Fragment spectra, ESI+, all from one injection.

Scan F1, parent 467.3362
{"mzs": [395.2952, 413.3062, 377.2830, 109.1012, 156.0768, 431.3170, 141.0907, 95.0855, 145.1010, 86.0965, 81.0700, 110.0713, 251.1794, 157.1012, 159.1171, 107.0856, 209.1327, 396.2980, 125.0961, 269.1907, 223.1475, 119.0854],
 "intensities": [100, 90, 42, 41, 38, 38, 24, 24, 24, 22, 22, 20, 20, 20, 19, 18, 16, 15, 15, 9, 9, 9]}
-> By mass alone: 159.1171 C12H15+, 157.1012 C12H13+, 156.0768 C6H10N3O2+, 145.1010 C11H13+, 141.0907 C8H13O2+, 125.0961 C8H13O+, 119.0854 C9H11+, 110.0713 C5H8N3+, 109.1012 C8H13+, 107.0856 C8H11+, 95.0855 C7H11+, 86.0965 C5H12N+, 81.0700 C6H9+. Often a marker: 110.0713 (histidine immonium), 86.0965 (leucine or isoleucine immonium); isomers are possible. No confident formula. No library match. Elutes at 205 s.

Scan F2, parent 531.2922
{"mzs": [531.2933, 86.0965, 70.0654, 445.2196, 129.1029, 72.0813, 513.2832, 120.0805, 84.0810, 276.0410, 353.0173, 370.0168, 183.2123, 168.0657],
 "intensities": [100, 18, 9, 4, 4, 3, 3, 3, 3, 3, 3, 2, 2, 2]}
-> Neutral losses: H2O to 513.2832. By mass alone: 168.0657 C8H10NO3+, 120.0805 C8H10N+, 86.0965 C5H12N+, 84.0810 C5H10N+, 72.0813 C4H10N+, 70.0654 C4H8N+. Often a marker: 120.0805 (phenylalanine immonium), 86.0965 (leucine or isoleucine immonium), 84.0810 (lysine or pipecolate immonium); isomers are possible. Formula candidates: C25H43N2O10+ (68% of fragment height). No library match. Elutes at 200 s.

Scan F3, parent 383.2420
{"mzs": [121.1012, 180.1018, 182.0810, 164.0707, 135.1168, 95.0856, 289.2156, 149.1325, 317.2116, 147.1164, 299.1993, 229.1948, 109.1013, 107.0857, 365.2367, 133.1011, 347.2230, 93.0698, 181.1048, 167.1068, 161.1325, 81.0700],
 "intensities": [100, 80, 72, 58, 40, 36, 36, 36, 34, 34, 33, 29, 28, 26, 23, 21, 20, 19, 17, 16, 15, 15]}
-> Tentative composition C21H35O6+. This ion alone may not settle the call. Elutes at 204 s.
Peaks:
  317.2116 C20H29O3+ (loss of CH6O3)
  289.2156 C19H29O2+ (loss of C2H6O4)
  229.1948 C17H25+ (loss of C4H10O6)
  167.1068 C10H15O2+
  161.1325 C12H17+
  149.1325 C11H17+
  147.1164 C11H15+
  135.1168 C10H15+
  133.1011 C10H13+
  121.1012 C9H13+
  109.1013 C8H13+
  107.0857 C8H11+
  95.0856 C7H11+
  93.0698 C7H9+
  81.0700 C6H9+

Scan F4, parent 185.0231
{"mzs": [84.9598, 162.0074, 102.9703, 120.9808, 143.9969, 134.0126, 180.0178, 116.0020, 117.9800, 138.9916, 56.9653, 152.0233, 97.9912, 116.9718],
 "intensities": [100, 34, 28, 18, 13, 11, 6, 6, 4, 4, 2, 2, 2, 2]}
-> Likely calcium adduct ion: CaC5H9N2O3+. Elutes at 205 s.

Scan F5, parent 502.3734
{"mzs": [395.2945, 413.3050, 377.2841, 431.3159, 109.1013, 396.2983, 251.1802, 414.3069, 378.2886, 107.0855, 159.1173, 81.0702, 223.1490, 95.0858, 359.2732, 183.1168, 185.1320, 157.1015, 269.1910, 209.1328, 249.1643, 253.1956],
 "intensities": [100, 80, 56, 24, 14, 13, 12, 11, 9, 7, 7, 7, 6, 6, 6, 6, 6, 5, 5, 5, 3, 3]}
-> Likely formula C27H48O7 ([M+NH4]+, ion C27H52NO7+). Elutes at 206 s.

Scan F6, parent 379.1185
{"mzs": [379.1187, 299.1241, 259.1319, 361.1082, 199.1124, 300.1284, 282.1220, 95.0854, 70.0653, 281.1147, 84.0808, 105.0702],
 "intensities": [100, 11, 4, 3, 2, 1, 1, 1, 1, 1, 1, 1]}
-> Tentative composition C17H24NaO6S+. Elutes at 209 s.

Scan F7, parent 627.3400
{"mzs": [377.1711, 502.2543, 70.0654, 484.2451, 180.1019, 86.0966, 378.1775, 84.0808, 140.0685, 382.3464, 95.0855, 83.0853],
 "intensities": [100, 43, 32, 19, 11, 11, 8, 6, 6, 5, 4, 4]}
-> Likely formula C33H46N4O8 ([M+H]+, ion C33H47N4O8+). A better scan would help confirm this. Elutes at 202 s.
Peaks:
  502.2543 C26H36N3O7+ (loss of C7H11NO)
  484.2451 C26H34N3O6+ (loss of C7H13NO2)
  382.3464 C27H44N+
  377.1711 C19H25N2O6+
  180.1019 C10H14NO2+
  95.0855 C7H11+
  86.0966 C5H12N+
  84.0808 C5H10N+
  70.0654 C4H8N+

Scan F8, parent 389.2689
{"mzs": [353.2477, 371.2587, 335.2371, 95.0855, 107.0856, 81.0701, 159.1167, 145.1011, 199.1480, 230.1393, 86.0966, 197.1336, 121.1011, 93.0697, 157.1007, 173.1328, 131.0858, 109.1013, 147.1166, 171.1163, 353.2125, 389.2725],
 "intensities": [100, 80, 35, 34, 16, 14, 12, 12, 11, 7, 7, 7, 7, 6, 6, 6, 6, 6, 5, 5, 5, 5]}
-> Likely CC(CCC(=O)O)C1CCC2C3C(O)C(O)C4CC(O)CCC4(C)C3CC(O)C12C or a close isomer (C24H40O6, [M+H-2H2O]+). Likely class: Steroids and steroid derivatives. Elutes at 201 s.
Candidates, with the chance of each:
  3beta,7alpha,12alpha-Trihydroxychol-5-en-24-oic Acid, CC(CCC(=O)O)C1CCC2C3C(O)C=C4CC(O)CCC4(C)C3CC(O)C12C as [M+H-H2O]+: 0.11
  CC(CCC(=O)O)C1CCC2C3C(O)C(O)C4CC(O)CCC4(C)C3CC(O)C12C as [M+H-2H2O]+: 0.05
  CC(CCC(=O)O)C1CCC2C3C(=O)C(O)C4CC(O)CCC4(C)C3CCC12C as [M+H-H2O]+: 0.04
  none of these: 0.80
Peaks:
  389.2725 C24H37O4+ precursor
  371.2587 C24H35O3+ (loss of H2O)
  353.2477 C24H33O2+ (loss of 2 H2O)
  335.2371 C24H31O+ (loss of 3 H2O)
  199.1480 C15H19+ (loss of C9H18O4)
  173.1328 C13H17+
  171.1163 C13H15+
  159.1167 C12H15+
  157.1007 C12H13+
  147.1166 C11H15+
  145.1011 C11H13+
  131.0858 C10H11+
  121.1011 C9H13+
  109.1013 C8H13+
  107.0856 C8H11+
  95.0855 C7H11+
  93.0697 C7H9+
  81.0701 C6H9+

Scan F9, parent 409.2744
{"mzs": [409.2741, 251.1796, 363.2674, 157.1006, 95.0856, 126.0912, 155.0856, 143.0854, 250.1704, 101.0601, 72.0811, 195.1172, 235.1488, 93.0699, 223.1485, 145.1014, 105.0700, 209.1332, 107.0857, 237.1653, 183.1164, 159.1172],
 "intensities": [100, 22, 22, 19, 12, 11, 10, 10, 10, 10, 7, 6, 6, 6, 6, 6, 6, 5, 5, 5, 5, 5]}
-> By mass alone: 159.1172 C12H15+, 157.1006 C12H13+, 155.0856 C12H11+, 145.1014 C11H13+, 143.0854 C11H11+, 126.0912 C7H12NO+, 107.0857 C8H11+, 105.0700 C8H9+, 101.0601 C5H9O2+, 95.0856 C7H11+, 93.0699 C7H9+, 72.0811 C4H10N+. No confident formula. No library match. Elutes at 209 s.

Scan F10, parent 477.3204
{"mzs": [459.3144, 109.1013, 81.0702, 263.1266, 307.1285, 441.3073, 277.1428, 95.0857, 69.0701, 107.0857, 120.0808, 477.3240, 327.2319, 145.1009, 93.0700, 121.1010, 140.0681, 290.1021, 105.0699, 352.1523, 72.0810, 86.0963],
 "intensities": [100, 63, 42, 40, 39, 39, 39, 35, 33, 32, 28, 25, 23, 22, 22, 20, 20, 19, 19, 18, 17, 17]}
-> By mass alone: 145.1009 C11H13+, 121.1010 C9H13+, 120.0808 C8H10N+, 109.1013 C8H13+, 107.0857 C8H11+, 105.0699 C8H9+, 95.0857 C7H11+, 93.0700 C7H9+, 86.0963 C5H12N+, 81.0702 C6H9+, 72.0810 C4H10N+, 69.0701 C5H9+. Often a marker: 120.0808 (phenylalanine immonium), 86.0963 (leucine or isoleucine immonium); isomers are possible. No confident formula. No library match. Elutes at 206 s.

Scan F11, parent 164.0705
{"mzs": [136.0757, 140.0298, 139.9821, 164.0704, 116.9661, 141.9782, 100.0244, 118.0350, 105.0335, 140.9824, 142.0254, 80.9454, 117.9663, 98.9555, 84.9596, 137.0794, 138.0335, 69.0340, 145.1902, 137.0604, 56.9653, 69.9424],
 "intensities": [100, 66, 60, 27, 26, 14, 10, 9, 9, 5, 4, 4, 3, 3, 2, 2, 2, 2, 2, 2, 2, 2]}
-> Ion formula C9H10NO2+; adduct and structure open. This ion alone may not settle the call. Some main peaks are unassigned, so the spectrum may be mixed. Elutes at 199 s.

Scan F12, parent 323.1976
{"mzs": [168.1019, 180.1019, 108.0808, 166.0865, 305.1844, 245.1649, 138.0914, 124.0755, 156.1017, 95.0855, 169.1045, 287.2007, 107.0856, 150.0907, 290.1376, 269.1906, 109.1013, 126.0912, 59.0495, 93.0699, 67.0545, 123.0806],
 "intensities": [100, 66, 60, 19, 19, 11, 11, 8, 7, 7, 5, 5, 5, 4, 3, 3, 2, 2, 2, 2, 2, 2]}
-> Tentative composition C17H27N2O4+. Elutes at 201 s.
Peaks:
  245.1649 C15H21N2O+ (loss of C2H6O3)
  180.1019 C10H14NO2+ (loss of C7H13NO2)
  168.1019 C9H14NO2+ (loss of C8H13NO2)
  166.0865 C9H12NO2+ (loss of C8H15NO2)
  156.1017 C8H14NO2+ (loss of C9H13NO2)
  150.0907 C9H12NO+ (loss of C8H15NO3)
  138.0914 C8H12NO+ (loss of C9H15NO3)
  124.0755 C7H10NO+ (loss of C10H17NO3)
  108.0808 C7H10N+
  107.0856 C8H11+
  95.0855 C7H11+

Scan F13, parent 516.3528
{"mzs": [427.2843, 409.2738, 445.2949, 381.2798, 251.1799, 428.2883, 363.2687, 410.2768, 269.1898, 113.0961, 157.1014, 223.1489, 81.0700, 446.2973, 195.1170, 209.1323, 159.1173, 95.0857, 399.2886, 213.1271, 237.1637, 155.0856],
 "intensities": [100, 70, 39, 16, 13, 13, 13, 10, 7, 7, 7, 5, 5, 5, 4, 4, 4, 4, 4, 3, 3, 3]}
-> Likely formula C27H46O8 ([M+NH4]+, ion C27H50NO8+). Likely class: Steroids and steroid derivatives. Elutes at 209 s.
Peaks:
  445.2949 C27H41O5+ (loss of H9NO3)
  427.2843 C27H39O4+ (loss of H11NO4)
  381.2798 C26H37O2+ (loss of CH13NO6)
  269.1898 C19H25O+
  251.1799 C19H23+
  223.1489 C17H19+
  195.1170 C15H15+
  157.1014 C12H13+
  113.0961 C7H13O+
  81.0700 C6H9+

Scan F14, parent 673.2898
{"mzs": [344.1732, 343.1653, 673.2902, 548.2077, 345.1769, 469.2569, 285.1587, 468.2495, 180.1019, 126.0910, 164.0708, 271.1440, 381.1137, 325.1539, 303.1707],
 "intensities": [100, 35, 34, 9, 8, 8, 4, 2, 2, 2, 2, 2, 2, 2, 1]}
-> Formula candidates: C41H41N2O7+ (100% of fragment height). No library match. Elutes at 206 s.

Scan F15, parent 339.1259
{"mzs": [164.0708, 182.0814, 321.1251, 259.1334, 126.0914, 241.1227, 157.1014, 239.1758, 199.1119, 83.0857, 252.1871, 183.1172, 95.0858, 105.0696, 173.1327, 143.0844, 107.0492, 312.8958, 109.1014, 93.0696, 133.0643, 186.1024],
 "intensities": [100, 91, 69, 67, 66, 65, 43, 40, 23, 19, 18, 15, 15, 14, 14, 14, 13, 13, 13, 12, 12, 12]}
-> Tentative composition C17H23O5S+. This ion alone may not settle the call. Elutes at 209 s.

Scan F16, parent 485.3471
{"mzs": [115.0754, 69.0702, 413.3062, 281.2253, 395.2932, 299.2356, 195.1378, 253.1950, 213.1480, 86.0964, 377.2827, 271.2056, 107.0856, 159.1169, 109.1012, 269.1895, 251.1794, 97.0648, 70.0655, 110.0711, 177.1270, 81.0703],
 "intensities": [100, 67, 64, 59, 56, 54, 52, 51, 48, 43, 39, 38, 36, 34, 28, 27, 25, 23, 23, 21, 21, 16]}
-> By mass alone: 159.1169 C12H15+, 115.0754 C6H11O2+, 110.0711 C5H8N3+, 109.1012 C8H13+, 107.0856 C8H11+, 97.0648 C6H9O+, 86.0964 C5H12N+, 81.0703 C6H9+, 70.0655 C4H8N+, 69.0702 C5H9+. Often a marker: 110.0711 (histidine immonium), 86.0964 (leucine or isoleucine immonium), 70.0655 (proline immonium); isomers are possible. No confident formula. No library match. Elutes at 200 s.

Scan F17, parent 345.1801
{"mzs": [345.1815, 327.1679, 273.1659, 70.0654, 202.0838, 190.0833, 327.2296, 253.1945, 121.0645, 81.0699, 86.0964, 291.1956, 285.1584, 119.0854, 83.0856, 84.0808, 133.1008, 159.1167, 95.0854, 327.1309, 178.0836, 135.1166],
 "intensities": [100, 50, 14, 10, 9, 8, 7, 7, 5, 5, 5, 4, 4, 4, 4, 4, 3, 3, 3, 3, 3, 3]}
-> Tentative composition C19H25N2O4+. Elutes at 203 s.

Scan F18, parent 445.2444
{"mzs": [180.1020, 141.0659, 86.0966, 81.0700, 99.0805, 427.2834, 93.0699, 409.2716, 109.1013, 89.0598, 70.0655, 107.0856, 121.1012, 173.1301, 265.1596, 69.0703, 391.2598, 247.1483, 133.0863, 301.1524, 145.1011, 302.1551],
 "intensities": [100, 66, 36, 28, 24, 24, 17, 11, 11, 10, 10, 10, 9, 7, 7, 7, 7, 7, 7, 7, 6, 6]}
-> By mass alone: 145.1011 C11H13+, 141.0659 C6H9N2O2+, 133.0863 C6H13O3+, 121.1012 C9H13+, 109.1013 C8H13+, 107.0856 C8H11+, 99.0805 C6H11O+, 93.0699 C7H9+, 89.0598 C4H9O2+, 86.0966 C5H12N+, 81.0700 C6H9+, 70.0655 C4H8N+, 69.0703 C5H9+. Often a marker: 86.0966 (leucine or isoleucine immonium); isomers are possible. Formula candidates: C23H33N4O5+ (80% of fragment height). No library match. Elutes at 202 s.

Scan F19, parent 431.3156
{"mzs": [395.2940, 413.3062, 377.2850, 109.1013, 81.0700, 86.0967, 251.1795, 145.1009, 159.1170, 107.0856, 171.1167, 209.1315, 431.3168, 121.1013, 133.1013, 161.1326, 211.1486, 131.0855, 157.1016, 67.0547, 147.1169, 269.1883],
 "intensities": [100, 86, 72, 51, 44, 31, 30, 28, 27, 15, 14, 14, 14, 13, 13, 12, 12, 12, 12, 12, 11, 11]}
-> Neutral losses: H2O to 413.3062, 2 H2O to 395.2940, 3 H2O to 377.2850. By mass alone: 171.1167 C13H15+, 161.1326 C12H17+, 159.1170 C12H15+, 157.1016 C12H13+, 147.1169 C11H15+, 145.1009 C11H13+, 133.1013 C10H13+, 131.0855 C10H11+, 121.1013 C9H13+, 109.1013 C8H13+, 107.0856 C8H11+, 86.0967 C5H12N+, 81.0700 C6H9+, 67.0547 C5H7+. Often a marker: 86.0967 (leucine or isoleucine immonium); isomers are possible. No confident formula. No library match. Elutes at 203 s.

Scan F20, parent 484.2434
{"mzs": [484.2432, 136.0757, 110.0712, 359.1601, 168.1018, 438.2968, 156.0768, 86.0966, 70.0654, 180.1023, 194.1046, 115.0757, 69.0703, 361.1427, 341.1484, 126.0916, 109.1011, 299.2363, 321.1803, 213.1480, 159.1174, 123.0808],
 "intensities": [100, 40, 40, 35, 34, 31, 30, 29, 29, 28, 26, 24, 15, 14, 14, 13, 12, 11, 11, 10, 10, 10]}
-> Tentative composition C26H34N3O6+. A better scan would help confirm this. Elutes at 199 s.
Peaks:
  484.2432 C26H34N3O6+ precursor
  361.1427 C23H21O4+ (loss of C3H13N3O2)
  359.1601 C19H23N2O5+ (loss of C7H11NO)
  341.1484 C19H21N2O4+ (loss of C7H13NO2)
  321.1803 C17H25N2O4+ (loss of C9H9NO2)
  299.2363 C21H31O+ (loss of C5H3N3O5)
  213.1480 C12H21O3+
  194.1046 C10H14N2O2+•
  180.1023 C10H14NO2+
  168.1018 C9H14NO2+
  159.1174 C12H15+
  156.0768 C6H10N3O2+
  136.0757 C8H10NO+
  126.0916 C7H12NO+
  123.0808 C8H11O+
  115.0757 C6H11O2+
  110.0712 C5H8N3+
  109.1011 C8H13+
  86.0966 C5H12N+
  70.0654 C4H8N+
  69.0703 C5H9+

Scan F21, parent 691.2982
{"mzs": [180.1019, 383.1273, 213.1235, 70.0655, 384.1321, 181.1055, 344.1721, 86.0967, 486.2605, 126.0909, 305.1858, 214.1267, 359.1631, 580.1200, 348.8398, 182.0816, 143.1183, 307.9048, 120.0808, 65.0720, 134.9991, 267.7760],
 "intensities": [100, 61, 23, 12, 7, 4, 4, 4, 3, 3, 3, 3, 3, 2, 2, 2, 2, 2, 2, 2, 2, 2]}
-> By mass alone: 70.0655 C4H8N+. Formula candidates: C37H47N4O5S2+ (89% of fragment height). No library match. Elutes at 204 s.

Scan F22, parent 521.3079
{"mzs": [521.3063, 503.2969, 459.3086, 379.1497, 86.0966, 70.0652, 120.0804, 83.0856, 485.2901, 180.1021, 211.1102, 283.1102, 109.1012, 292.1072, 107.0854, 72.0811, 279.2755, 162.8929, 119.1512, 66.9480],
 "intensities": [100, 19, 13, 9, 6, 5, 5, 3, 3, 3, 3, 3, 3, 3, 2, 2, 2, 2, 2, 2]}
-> Neutral losses: H2O to 503.2969. By mass alone: 120.0804 C8H10N+, 109.1012 C8H13+, 107.0854 C8H11+, 86.0966 C5H12N+, 83.0856 C6H11+, 72.0811 C4H10N+, 70.0652 C4H8N+. Often a marker: 120.0804 (phenylalanine immonium), 86.0966 (leucine or isoleucine immonium), 70.0652 (proline immonium); isomers are possible. No confident formula. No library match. Elutes at 210 s.

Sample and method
Sample origin: Rattus norvegicus
Mass spectrometer: maXis
Study design: Fecal metabolomics of male F344 rats fed a control diet or a prebiotic Test diet, sampled at postnatal days 70 and 91. Some rats were exposed to inescapable tail shock stress before the second sampling. The study asks whether diet and stress change the fecal metabolome.
Material: feces
Method: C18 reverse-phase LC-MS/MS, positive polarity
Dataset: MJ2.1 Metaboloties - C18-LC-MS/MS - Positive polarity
Tags: MJ2.1 metabolites
